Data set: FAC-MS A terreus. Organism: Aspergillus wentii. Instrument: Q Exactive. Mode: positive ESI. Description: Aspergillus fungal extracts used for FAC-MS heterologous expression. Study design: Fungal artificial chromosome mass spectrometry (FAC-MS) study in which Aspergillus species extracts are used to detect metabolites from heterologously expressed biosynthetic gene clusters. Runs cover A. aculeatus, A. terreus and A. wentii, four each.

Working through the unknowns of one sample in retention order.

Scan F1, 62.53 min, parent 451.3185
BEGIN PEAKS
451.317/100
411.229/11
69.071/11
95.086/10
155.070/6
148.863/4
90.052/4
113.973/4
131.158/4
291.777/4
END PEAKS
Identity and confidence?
Fragments with one fitting formula: 155.070 C8H11O3+, 95.086 C7H11+.

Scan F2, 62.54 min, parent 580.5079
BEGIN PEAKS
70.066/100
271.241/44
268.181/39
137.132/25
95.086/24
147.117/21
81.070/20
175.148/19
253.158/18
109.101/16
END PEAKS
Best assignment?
Fragments with one fitting formula: 147.117 C11H15+, 137.132 C10H17+, 109.101 C8H13+, 95.086 C7H11+.

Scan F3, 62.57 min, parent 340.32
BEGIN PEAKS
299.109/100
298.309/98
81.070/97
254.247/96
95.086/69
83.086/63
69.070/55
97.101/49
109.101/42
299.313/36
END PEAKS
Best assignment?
Fragments with one fitting formula: 109.101 C8H13+, 97.101 C7H13+, 95.086 C7H11+.

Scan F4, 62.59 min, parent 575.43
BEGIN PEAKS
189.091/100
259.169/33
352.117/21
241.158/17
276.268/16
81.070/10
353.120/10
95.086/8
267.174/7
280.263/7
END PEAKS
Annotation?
Fragments with one fitting formula: 95.086 C7H11+.

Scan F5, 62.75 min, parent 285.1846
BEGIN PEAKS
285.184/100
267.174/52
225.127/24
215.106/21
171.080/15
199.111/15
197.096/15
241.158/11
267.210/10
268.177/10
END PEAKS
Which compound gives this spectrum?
Unknown.

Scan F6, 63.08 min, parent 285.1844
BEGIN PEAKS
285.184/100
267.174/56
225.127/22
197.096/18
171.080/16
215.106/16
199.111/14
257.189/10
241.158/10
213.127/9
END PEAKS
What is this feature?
Fragments with one fitting formula: 171.080 C12H11O+.

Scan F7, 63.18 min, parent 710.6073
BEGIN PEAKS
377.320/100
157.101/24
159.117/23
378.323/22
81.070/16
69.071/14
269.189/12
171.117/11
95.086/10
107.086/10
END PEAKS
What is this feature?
Fragments with one fitting formula: 171.117 C13H15+, 159.117 C12H15+, 157.101 C12H13+, 107.086 C8H11+, 95.086 C7H11+.

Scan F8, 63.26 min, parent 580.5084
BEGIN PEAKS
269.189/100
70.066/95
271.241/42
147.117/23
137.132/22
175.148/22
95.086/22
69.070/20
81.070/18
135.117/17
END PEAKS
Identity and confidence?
Fragments with one fitting formula: 147.117 C11H15+, 137.132 C10H17+, 135.117 C10H15+, 95.086 C7H11+.
